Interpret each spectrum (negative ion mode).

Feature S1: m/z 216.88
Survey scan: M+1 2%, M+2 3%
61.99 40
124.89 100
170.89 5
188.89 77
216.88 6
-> Likely inorganic or metal-containing ion. This scan alone may not settle the call. (p = 0.78). Retention 254 s. Energy setting: 57.

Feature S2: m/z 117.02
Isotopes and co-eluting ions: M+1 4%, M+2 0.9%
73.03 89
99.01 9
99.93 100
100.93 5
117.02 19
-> Ion formula C4H5O4-; adduct and structure open. This scan alone may not settle the call. Retention 254 s. Energy setting: 57.

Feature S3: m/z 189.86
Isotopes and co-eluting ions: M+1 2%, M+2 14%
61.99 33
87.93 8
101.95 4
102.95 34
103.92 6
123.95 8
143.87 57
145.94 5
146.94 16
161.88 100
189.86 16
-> Likely inorganic or metal-containing ion. This scan alone may not settle the call. (p = 0.78). Retention 254 s. Energy setting: 57.

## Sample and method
Study organism: Eggerthella lenta
MS platform: Thermo Q Exactive HF hybrid Orbitrap
Run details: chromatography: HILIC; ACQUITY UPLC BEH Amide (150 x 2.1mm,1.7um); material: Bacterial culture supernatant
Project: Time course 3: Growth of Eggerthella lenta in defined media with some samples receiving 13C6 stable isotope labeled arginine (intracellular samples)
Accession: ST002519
